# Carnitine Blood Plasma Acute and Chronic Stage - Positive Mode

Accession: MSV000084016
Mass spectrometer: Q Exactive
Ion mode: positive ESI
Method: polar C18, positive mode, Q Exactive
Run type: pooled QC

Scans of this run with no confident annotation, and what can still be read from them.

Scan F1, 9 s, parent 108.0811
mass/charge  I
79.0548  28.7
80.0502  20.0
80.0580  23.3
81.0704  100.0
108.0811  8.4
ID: C7H10N+; most likely C7H9N as [M+H]+. No structure assigned. (p = 0.72).
Peak formulas, by exact mass: 79.0548 = C6H7+ (loss of CH3N); 80.0502 = C5H6N+ (loss of C2H4); 81.0704 = C6H9+ (loss of HCN); 108.0811 = precursor

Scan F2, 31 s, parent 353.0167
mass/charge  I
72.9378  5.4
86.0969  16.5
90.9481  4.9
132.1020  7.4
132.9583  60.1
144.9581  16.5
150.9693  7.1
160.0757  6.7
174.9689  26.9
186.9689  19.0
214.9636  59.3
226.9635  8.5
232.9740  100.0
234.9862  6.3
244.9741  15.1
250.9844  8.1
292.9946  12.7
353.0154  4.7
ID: Likely inorganic or metal-containing ion. (p = 0.80)

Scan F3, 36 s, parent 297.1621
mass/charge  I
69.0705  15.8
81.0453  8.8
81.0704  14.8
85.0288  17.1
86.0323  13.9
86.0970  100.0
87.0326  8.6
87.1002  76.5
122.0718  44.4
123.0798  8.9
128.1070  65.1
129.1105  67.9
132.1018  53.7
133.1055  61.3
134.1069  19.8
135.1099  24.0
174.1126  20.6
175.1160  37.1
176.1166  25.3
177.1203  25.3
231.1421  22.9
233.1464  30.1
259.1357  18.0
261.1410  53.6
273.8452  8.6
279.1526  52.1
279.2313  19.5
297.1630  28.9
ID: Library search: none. No confident formula. Neutral losses: H2O to 279.1526, 2 H2O to 261.1410, CH2O2 + H2O to 233.1464, C6H10O5 to 135.1099. Low-mass fragments fit 86.0970 C5H12N+, 85.0288 C4H5O2+, 81.0704 C6H9+, 81.0453 C4H5N2+, 69.0705 C5H9+. Often a marker: 86.0970 (leucine or isoleucine immonium); isomers are possible.

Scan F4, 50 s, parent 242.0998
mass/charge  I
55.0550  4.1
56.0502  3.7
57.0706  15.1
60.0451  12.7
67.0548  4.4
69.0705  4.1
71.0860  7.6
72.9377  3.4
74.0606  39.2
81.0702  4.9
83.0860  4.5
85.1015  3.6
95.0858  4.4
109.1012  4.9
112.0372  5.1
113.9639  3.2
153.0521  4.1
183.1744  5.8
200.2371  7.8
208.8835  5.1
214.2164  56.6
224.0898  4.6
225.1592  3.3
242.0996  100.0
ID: Composition C9H17NNaO5+; not identified further. (p = 0.92).
Peak formulas, by exact mass: 55.0550 = C4H7+ (loss of C5H10NNaO5); 56.0502 = C3H6N+ (loss of C6H11NaO5); 57.0706 = C4H9+ (loss of C5H8NNaO5); 60.0451 = C2H6NO+ (loss of C7H11NaO4); 67.0548 = C5H7+ (loss of C4H10NNaO5); 69.0705 = C5H9+ (loss of C4H8NNaO5); 71.0860 = C5H11+ (loss of C4H6NNaO5); 74.0606 = C3H8NO+ (loss of C6H9NaO4); 81.0702 = C6H9+ (loss of C3H8NNaO5); 83.0860 = C6H11+ (loss of C3H6NNaO5); 85.1015 = C6H13+ (loss of C3H4NNaO5); 95.0858 = C7H11+ (loss of C2H6NNaO5); 109.1012 = C8H13+ (loss of CH4NNaO5); 112.0372 = C3H7NNaO2+ (loss of C6H10O3); 153.0521 = C6H10NaO3+ (loss of C3H7NO2); 224.0898 = C9H15NNaO4+ (loss of H2O); 242.0996 = precursor

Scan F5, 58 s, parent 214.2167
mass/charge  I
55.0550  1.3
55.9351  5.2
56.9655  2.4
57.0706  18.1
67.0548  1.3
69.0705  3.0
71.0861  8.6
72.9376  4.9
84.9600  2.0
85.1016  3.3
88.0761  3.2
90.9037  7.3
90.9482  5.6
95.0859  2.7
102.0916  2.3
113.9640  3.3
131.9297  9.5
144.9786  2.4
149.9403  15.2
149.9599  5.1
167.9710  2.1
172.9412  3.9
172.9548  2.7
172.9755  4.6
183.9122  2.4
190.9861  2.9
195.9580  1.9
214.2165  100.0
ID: C13H28NO+; most likely C13H27NO as [M+H]+. No structure assigned.

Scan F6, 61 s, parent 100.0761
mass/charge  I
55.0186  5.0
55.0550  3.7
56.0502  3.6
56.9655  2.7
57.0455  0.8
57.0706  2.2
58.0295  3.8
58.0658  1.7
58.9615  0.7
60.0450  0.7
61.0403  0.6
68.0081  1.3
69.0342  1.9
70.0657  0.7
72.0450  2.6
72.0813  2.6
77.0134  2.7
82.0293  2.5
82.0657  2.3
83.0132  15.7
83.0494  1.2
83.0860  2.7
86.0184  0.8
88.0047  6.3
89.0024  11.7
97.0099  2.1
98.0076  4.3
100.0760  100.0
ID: Composition C5H10NO+; not identified further.

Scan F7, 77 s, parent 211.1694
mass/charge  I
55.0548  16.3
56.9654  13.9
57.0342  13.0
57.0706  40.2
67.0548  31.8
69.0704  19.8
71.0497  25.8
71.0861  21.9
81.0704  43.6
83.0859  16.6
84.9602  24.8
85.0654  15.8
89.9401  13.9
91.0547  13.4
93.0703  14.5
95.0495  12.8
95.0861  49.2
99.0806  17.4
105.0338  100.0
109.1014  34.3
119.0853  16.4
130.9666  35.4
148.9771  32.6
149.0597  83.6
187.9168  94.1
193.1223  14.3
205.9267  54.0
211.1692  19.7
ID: Composition C13H23O2+; not identified further.

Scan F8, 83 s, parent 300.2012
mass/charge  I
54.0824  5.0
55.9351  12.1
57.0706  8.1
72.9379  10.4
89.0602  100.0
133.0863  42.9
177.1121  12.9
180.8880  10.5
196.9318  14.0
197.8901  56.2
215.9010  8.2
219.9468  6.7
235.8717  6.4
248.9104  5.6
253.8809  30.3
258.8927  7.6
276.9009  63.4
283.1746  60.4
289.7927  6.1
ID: C12H26O7, seen as [M+NH4]+; assigned to Hexaethylene glycol, OCCOCCOCCOCCOCCOCCO. Much of the strong signal is not assigned to this ion.

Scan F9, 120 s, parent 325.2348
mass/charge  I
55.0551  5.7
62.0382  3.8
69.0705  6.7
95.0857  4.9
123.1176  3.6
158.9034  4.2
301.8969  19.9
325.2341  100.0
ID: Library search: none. No confident formula. Low-mass fragments fit 123.1176 C9H15+, 95.0857 C7H11+, 69.0705 C5H9+, 55.0551 C4H7+.

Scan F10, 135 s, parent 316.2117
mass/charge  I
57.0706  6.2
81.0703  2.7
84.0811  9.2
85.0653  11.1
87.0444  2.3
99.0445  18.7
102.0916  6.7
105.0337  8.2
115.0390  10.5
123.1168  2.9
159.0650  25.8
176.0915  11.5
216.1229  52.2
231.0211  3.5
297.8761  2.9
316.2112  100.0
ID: Tentatively COC(=O)CCC(=O)OCCN1C(C)(C)CC(O)CC1(C)C (C16H29NO5, [M+H]+). (p = 0.63).
Peak formulas, by exact mass: 57.0706 = C4H9+; 81.0703 = C6H9+; 84.0811 = C5H10N+; 85.0653 = C5H9O+; 87.0444 = C4H7O2+; 99.0445 = C5H7O2+; 102.0916 = C5H12NO+; 105.0337 = C7H5O+; 115.0390 = C5H7O3+; 123.1168 = C9H15+ (loss of C7H15NO5); 159.0650 = C7H11O4+ (loss of C9H19NO); 176.0915 = C7H14NO4+ (loss of C9H16O); 216.1229 = C10H18NO4+ (loss of C6H12O); 316.2112 = precursor
Candidates for C16H29NO5 [M+H]+, with the chance of each: COC(=O)CCC(=O)OCCN1C(C)(C)CC(O)CC1(C)C 0.63; C=C(CC(=O)OC)OOCCN1C(C)(C)CC(O)CC1(C)C 0.06; COC(=O)CCC(=O)OCCN1C(C)(C)CCC(O)C1(C)C 0.03; other 0.28

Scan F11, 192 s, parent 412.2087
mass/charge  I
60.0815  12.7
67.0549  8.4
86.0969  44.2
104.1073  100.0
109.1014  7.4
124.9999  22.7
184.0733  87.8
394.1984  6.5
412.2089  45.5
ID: Tentatively the lipid LPC 9:1;O (C17H34NO8P, [M+H]+). (p = 0.76).
Peak formulas, by exact mass: 60.0815 = C3H10N+; 67.0549 = C5H7+; 86.0969 = C5H12N+; 104.1073 = C5H14NO+; 109.1014 = C8H13+; 124.9999 = C2H6O4P+; 184.0733 = C5H15NO4P+; 394.1984 = C17H33NO7P+ (loss of H2O); 412.2089 = precursor

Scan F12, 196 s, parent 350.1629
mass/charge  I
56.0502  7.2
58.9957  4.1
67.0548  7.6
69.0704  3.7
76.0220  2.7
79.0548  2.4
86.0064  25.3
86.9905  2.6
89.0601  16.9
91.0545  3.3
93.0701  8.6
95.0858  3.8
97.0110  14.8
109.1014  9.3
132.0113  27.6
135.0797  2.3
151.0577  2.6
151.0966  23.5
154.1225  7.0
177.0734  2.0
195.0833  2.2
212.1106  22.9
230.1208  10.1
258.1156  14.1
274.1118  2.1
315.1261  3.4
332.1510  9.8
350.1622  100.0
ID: C15H28NO6S+; most likely C15H27NO6S as [M+H]+. No structure assigned. (p = 0.90).
Peak formulas, by exact mass: 56.0502 = C3H6N+; 58.9957 = C2H3S+; 67.0548 = C5H7+; 69.0704 = C5H9+; 76.0220 = C2H6NS+; 79.0548 = C6H7+; 86.0064 = C3H4NS+; 86.9905 = C3H3OS+; 89.0601 = C4H9O2+; 91.0545 = C7H7+; 93.0701 = C7H9+; 95.0858 = C7H11+; 97.0110 = C5H5S+; 109.1014 = C8H13+; 132.0113 = C4H6NO2S+; 151.0577 = C9H11S+ (loss of C6H17NO6); 151.0966 = C6H15O4+ (loss of C9H13NO2S); 154.1225 = C9H16NO+ (loss of C6H12O5S); 177.0734 = C11H13S+ (loss of C4H15NO6); 212.1106 = C11H18NOS+ (loss of C4H10O5); 230.1208 = C11H20NO2S+ (loss of C4H8O4); 258.1156 = C12H20NO3S+ (loss of C3H8O3); 274.1118 = C12H20NO4S+ (loss of C3H8O2); 315.1261 = C15H23O5S+ (loss of H2O + NH3); 350.1622 = precursor
Candidates for C15H27NO6S [M+H]+, with the chance of each: O=C(CCCCCCCC1NC(C(=O)O)CS1)OCC(O)CO (in silico) 0.22; other 0.78

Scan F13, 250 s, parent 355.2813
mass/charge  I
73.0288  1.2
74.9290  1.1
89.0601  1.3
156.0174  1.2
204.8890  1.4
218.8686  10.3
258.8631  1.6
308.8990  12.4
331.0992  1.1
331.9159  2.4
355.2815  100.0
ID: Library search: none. No confident formula. Low-mass fragments fit 89.0601 C4H9O2+, 73.0288 C3H5O2+.

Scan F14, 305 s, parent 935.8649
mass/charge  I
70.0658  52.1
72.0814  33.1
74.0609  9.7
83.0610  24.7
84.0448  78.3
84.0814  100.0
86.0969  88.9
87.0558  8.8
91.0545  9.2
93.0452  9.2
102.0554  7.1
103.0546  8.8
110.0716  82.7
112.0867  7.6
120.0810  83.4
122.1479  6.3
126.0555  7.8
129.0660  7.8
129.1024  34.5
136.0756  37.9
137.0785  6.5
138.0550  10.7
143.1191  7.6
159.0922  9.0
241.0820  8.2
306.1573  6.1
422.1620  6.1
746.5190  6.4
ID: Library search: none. No confident formula. Low-mass fragments fit 159.0922 C10H11N2+, 129.0660 C5H9N2O2+, 126.0555 C6H8NO2+, 120.0810 C8H10N+, 112.0867 C5H10N3+, 110.0716 C5H8N3+, 103.0546 C8H7+, 102.0554 C4H8NO2+, 93.0452 C5H5N2+, 91.0545 C7H7+, 87.0558 C3H7N2O+, 86.0969 C5H12N+, 84.0814 C5H10N+, 84.0448 C4H6NO+, 83.0610 C4H7N2+, 74.0609 C3H8NO+, 72.0814 C4H10N+, 70.0658 C4H8N+. Often a marker: 120.0810 (phenylalanine immonium), 110.0716 (histidine immonium), 86.0969 (leucine or isoleucine immonium); isomers are possible.

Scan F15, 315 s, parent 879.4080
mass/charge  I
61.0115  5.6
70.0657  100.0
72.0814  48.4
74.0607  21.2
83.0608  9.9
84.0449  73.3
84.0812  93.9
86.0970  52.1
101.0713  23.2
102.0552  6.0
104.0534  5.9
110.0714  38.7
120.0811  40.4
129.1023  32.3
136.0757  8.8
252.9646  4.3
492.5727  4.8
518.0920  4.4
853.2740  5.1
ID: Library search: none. No confident formula. Low-mass fragments fit 120.0811 C8H10N+, 110.0714 C5H8N3+, 102.0552 C4H8NO2+, 101.0713 C4H9N2O+, 86.0970 C5H12N+, 84.0812 C5H10N+, 84.0449 C4H6NO+, 83.0608 C4H7N2+, 74.0607 C3H8NO+, 72.0814 C4H10N+, 70.0657 C4H8N+. Often a marker: 120.0811 (phenylalanine immonium), 110.0714 (histidine immonium), 86.0970 (leucine or isoleucine immonium); isomers are possible.

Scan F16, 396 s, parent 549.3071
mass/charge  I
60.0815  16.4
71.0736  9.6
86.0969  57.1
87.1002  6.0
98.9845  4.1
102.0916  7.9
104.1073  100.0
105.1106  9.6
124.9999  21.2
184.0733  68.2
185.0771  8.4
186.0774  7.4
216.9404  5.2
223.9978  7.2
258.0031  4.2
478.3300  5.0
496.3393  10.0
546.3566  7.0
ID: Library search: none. No confident formula. Low-mass fragments fit 104.1073 C5H14NO+, 102.0916 C5H12NO+, 86.0969 C5H12N+, 60.0815 C3H10N+. Often a marker: 104.1073 (choline); isomers are possible.

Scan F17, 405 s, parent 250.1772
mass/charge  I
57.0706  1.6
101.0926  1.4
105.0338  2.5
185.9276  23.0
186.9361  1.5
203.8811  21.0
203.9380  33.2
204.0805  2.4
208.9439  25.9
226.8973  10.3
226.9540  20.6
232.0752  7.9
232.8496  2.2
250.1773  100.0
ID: Likely inorganic or metal-containing ion. (p = 0.80)

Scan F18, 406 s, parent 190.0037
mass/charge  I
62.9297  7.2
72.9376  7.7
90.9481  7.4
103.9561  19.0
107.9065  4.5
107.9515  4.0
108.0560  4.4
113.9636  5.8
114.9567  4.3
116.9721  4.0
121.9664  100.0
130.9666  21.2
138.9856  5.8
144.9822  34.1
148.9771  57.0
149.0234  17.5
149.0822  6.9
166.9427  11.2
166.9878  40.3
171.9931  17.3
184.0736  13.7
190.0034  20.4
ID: Likely inorganic or metal-containing ion. (p = 0.80)

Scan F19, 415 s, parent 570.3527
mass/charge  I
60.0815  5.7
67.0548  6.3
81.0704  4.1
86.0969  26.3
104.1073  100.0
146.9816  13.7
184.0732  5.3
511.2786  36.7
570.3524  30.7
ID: C28H54NNaO7P+; most likely C28H54NO7P as [M+Na]+. No structure assigned. (p = 0.89).
Peak formulas, by exact mass: 60.0815 = C3H10N+; 67.0548 = C5H7+; 81.0704 = C6H9+; 86.0969 = C5H12N+; 104.1073 = C5H14NO+; 146.9816 = C2H5NaO4P+; 511.2786 = C25H45NaO7P+ (loss of C3H9N); 570.3524 = precursor
